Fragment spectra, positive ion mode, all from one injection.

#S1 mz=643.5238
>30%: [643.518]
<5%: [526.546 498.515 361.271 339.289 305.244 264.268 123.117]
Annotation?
Ranked ion formulas (unconfirmed): C36H71N2O7+ (score 0.43, explains 81%). By mass alone: 123.117 C9H15+. tR 62.4 min.

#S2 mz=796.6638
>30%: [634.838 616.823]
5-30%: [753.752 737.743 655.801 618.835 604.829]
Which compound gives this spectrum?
Composition C47H90NO8+; not identified further. A better scan would help confirm this. Much of the strong signal is not assigned to this ion. tR 62.5 min.

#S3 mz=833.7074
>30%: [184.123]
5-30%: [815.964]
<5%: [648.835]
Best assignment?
C47H98N2O7P+; most likely C47H97N2O7P as [M+H]+. No structure assigned. A better scan would help confirm this. (p = 0.83). tR 62.5 min.

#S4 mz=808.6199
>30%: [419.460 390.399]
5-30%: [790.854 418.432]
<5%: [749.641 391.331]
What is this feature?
Tentative composition C47H87NO7P+. Much of the strong signal is not assigned to this ion. tR 62.4 min.

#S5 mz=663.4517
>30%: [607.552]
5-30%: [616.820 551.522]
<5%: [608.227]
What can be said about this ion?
Composition C42H64O4P+; not identified further. A better scan would help confirm this. Much of the strong signal is not assigned to this ion. tR 62.5 min.

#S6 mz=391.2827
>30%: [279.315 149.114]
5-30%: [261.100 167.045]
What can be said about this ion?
Composition C24H39O4+; not identified further. A better scan would help confirm this. Much of the strong signal is not assigned to this ion. tR 62.4 min.

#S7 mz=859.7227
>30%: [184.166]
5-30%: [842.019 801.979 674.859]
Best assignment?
Tentative composition C49H100N2O7P+. A better scan would help confirm this. Much of the strong signal is not assigned to this ion. tR 62.4 min.

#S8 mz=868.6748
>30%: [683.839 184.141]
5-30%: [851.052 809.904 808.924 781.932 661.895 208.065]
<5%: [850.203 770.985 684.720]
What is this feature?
Tentative composition C50H95NO8P+. A better scan would help confirm this. Much of the strong signal is not assigned to this ion. tR 62.6 min.

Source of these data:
Organism or sample type: Homo sapiens
MS platform: LTQ Orbitrap Velos
Preparation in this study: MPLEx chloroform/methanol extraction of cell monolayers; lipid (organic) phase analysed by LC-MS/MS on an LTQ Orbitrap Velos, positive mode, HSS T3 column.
Run details: material: primary human airway epithelial cells; treatment: icMERS-CoV infection; method: lipidomics LC-MS/MS positive mode, HSS T3 column, LTQ Orbitrap Velos; time: 12 h
Study: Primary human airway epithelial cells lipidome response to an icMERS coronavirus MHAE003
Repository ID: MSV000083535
